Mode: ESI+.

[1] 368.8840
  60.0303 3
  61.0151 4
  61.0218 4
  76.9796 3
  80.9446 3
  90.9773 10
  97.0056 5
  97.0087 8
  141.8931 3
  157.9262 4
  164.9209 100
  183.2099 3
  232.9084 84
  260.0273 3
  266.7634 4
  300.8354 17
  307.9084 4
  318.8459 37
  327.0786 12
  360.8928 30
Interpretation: Likely inorganic or metal-containing ion. (p = 0.80). Observed at 33.2 min. Collision energy 27.5.

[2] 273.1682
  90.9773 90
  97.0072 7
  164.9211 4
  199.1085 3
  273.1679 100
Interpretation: Likely inorganic or metal-containing ion. This scan alone may not settle the call. (p = 0.78) The spectrum may be mixed. Observed at 33.2 min. Collision energy 27.5.

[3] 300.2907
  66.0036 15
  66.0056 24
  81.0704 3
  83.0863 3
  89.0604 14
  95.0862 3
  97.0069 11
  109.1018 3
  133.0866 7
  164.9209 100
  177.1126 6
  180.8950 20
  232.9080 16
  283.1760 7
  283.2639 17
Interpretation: Best ion formula, uncertain: C18H38NO2+. Some main peaks are unassigned, so the spectrum may be mixed. The spectrum may be mixed. Observed at 33.2 min. Collision energy 27.5.

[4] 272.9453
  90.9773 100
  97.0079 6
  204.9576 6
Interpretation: Likely inorganic or metal-containing ion. (p = 0.80) The spectrum may be mixed. Observed at 33.2 min. Collision energy 27.5.

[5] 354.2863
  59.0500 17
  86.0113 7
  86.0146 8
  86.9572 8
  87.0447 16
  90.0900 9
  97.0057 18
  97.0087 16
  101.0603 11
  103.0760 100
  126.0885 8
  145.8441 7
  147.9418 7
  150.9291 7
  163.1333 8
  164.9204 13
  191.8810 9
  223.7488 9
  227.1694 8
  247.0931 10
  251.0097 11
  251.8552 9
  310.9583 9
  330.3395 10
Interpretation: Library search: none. No confident formula. By mass alone: 163.1333 C8H19O3+, 103.0760 C5H11O2+, 101.0603 C5H9O2+, 87.0447 C4H7O2+. Observed at 33.2 min. Collision energy 27.5.

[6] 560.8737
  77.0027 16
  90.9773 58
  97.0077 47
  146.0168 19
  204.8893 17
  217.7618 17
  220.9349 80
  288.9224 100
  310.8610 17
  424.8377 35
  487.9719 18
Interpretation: Likely inorganic or metal-containing ion. (p = 0.80). Observed at 33.2 min. Collision energy 27.5.

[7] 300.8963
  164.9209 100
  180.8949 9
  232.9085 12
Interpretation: Likely inorganic or metal-containing ion. (p = 0.80). Observed at 33.2 min. Collision energy 27.5.

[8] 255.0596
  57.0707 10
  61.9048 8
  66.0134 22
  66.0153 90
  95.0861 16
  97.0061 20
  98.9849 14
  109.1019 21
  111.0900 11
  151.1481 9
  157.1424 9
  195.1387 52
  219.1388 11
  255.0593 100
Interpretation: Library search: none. No confident formula. Observed at 33.2 min. Collision energy 27.5.

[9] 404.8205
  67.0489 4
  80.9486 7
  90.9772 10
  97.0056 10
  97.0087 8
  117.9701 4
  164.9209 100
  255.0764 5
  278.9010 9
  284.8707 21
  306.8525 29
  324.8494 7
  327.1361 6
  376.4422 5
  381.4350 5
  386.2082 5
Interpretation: Likely inorganic or metal-containing ion. (p = 0.80). Observed at 33.2 min. Collision energy 27.5.

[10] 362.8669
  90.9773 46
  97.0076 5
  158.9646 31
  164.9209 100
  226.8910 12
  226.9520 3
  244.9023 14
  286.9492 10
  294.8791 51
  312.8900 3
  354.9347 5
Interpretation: Likely inorganic or metal-containing ion. (p = 0.80). Observed at 33.2 min. Collision energy 27.5.

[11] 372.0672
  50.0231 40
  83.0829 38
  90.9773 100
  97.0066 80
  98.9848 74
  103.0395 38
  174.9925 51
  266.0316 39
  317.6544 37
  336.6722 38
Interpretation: Likely inorganic or metal-containing ion. This scan alone may not settle the call. (p = 0.78). Observed at 33.2 min. Collision energy 27.5.

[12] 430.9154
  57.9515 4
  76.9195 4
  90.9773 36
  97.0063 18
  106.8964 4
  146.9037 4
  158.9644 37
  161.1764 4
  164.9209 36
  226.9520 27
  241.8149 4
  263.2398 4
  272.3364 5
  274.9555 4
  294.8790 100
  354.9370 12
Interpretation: Likely inorganic or metal-containing ion. (p = 0.80) The spectrum may be mixed. Observed at 33.2 min. Collision energy 27.5.

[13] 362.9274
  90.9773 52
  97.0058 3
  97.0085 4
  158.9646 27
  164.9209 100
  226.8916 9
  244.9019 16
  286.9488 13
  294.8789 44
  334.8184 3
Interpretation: Likely inorganic or metal-containing ion. (p = 0.80) The spectrum may be mixed. Observed at 33.2 min. Collision energy 27.5.

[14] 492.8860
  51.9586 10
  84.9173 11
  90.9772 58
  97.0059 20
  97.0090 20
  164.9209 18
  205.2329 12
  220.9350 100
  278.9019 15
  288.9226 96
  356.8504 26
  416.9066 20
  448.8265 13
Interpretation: Likely inorganic or metal-containing ion. (p = 0.80). Observed at 33.2 min. Collision energy 27.5.

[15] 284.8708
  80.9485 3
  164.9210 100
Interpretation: Likely inorganic or metal-containing ion. (p = 0.80). Observed at 33.2 min. Collision energy 27.5.

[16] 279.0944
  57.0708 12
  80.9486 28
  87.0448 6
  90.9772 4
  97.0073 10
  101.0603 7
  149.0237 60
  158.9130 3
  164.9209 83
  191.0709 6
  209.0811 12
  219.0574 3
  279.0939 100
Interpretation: Best ion formula, uncertain: C18H16OP+. Some main peaks are unassigned, so the spectrum may be mixed. The spectrum may be mixed. Observed at 33.2 min. Collision energy 27.5.

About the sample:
Organism or sample type: Homo sapiens
MS platform: Thermo Q Exactive Orbitrap
Time: day 6
Treatment: adipogenic differentiation cocktail
Strain: TERT-hWA
Extract: hexane phase
Method: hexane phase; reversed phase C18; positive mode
Material: Adipocyte spheroids
Project: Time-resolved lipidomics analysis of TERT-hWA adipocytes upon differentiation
